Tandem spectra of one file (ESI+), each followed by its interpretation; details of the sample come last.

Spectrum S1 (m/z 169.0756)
50.0122=12 51.0228=29(C4H3+) 52.0301=7 61.0073=5 62.0142=18 63.0220=100(C5H3+) 64.0243=16 65.0379=60(C5H5+) 66.0408=4 74.0140=9 75.0210=9 78.0325=6(C5H4N+ loss of C6H5N) 86.0147=6 87.0225=10 88.0281=22 89.0380=92(C7H5+ loss of C4H4N2) 90.0399=10 98.0100=7 101.0345=6 113.0368=40(C9H5+ loss of C2H4N2) 114.0442=23 115.0529=28(C9H7+ loss of C2H2N2) 140.0495=12(C10H6N+ loss of CH3N) 141.0536=4
What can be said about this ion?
[M+H]+ of C11H8N2; best candidate, uncertain: Norharman, c1ccc2c(c1)[nH]c1cnccc12. Retention 1.1 min.
Structure candidates for C11H8N2 [M+H]+, most likely first: Norharman, c1ccc2c(c1)[nH]c1cnccc12, p=53% | C1=Cc2c[nH]c3cccc(c23)C=N1, p=4% | not listed, p=43%

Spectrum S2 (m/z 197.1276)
51.0212=49(C4H3+) 54.0313=10 54.0408=5 55.0527=8(C4H7+) 56.0494=8(C3H6N+) 63.0195=10 70.0640=99(C4H8N+) 75.0230=41 77.0390=100(C6H5+) 78.0398=15 88.0264=12 89.0380=7(C7H5+) 90.0418=12 100.0287=9 101.0366=37(C8H5+ loss of C2H12N2O2) 103.0450=6 113.0380=5 114.0415=17 115.0508=6(C4H7N2O2+ loss of C6H10) 124.0299=14 125.0390=6 126.0480=17 127.0501=22(C5H7N2O2+ loss of C5H10) 128.0461=13 138.0301=6 152.0502=10 153.0525=5 179.0554=8
What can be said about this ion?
C10H17N2O2+; most likely C10H16N2O2 as [M+H]+. No structure assigned. Retention 1.1 min.

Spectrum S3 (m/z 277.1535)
51.0218=30(C4H3+) 54.0330=34(C3H4N+) 57.0206=10 58.0266=12 65.0382=45(C5H5+) 74.0138=16 77.0382=100(C6H5+) 78.0386=11 79.0530=14(C6H7+) 81.9600=12 88.0174=10 89.0384=15(C7H5+) 91.0539=86(C7H7+) 92.0478=13(C6H6N+) 93.0322=20(C6H5O+) 105.0638=11 106.0608=16 107.0472=49(C7H7O+) 108.0524=15 115.0541=12(C9H7+) 117.0526=14 126.0714=15 130.0690=12 134.0632=12 139.0430=18 143.0522=32 146.0776=10 182.0723=13
What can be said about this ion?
C15H21N2O3+; most likely C15H20N2O3 as [M+H]+. No structure assigned. A better scan would help confirm this. Retention 1.1 min.
Structure candidates for C15H20N2O3 [M+H]+, most likely first: Cyclo(Tyr-Leu), CC(C)CC1NC(=O)C(Cc2ccc(O)cc2)NC1=O, p=22% | not listed, p=78%

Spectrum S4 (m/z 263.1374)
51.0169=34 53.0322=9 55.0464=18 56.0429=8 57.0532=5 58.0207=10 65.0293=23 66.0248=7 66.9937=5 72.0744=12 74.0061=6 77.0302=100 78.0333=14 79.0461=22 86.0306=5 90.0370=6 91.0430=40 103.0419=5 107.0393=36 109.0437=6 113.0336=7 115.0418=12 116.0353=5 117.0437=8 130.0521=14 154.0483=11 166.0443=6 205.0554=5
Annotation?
The ion is C14H19N2O3+. A better scan would help confirm this. Much of the strong signal is not assigned to this ion. Retention 1.1 min.

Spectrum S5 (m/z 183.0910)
51.0216=14(C4H3+) 52.0296=10 62.0154=7 63.0227=71(C5H3+) 64.0160=13 64.0231=6 65.0391=43(C5H5+) 70.0635=7 75.0228=17 77.0380=17(C6H5+) 78.0423=7 86.0147=8 87.0247=9 88.0311=25 89.0380=100(C7H5+ loss of C5H6N2) 90.0428=18 91.0436=7 113.0372=24(C9H5+ loss of C3H6N2) 114.0420=38 115.0357=7 115.0546=55(C9H7+ loss of C3H4N2) 116.0597=11 127.0518=29 128.0518=9 139.0497=6 140.0488=17(C10H6N+ loss of C2H5N) 141.0515=7 153.0522=9
Which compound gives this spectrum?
[M+H]+ of C12H10N2; best candidate, uncertain: Harman, Cc1nccc2c1[nH]c1ccccc12. Retention 1.1 min.
Structure candidates for C12H10N2 [M+H]+, most likely first: Harman, Cc1nccc2c1[nH]c1ccccc12, p=53% | Marinoquinoline A, Cc1nc2ccccc2c2cc[nH]c12, p=3% | not listed, p=44%

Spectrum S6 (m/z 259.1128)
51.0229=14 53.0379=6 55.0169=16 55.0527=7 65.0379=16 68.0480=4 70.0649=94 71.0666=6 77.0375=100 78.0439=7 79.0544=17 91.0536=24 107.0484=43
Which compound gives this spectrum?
By mass alone: 79.0544 C6H7+, 70.0649 C4H8N+, 55.0527 C4H7+, 55.0169 C3H3O+, 51.0229 C4H3+. Possible markers: 70.0649 (proline immonium). Formula candidates: C7H19N2O8+ (86% of fragment height). Retention 1.0 min.

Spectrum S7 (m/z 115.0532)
50.0142=100 55.9310=12 57.9321=7 58.0657=24 60.9864=16 61.0073=63 62.0140=98 63.0205=56 72.9357=16 73.0047=48 74.0158=42 75.0162=12 79.0403=10 85.0065=39 86.0131=15 89.0390=19(C7H5+ loss of C2H2) 97.0019=8
What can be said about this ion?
Best ion formula, uncertain: C9H7+. Possibly formed in the source. Retention 1.1 min.

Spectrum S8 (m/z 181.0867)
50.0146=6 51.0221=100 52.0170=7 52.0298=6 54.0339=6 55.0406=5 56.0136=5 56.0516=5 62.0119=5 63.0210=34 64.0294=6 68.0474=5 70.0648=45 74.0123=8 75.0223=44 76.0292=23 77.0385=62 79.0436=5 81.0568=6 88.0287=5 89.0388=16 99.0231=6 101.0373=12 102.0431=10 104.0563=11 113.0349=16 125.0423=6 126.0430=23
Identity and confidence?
By mass alone: 89.0388 C7H5+, 77.0385 C6H5+, 70.0648 C4H8N+. Possible markers: 70.0648 (proline immonium). Retention 1.1 min.

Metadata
Species: Antarctic bacteria
MS platform: Agilent QTOF
Run details: medium: M2
Data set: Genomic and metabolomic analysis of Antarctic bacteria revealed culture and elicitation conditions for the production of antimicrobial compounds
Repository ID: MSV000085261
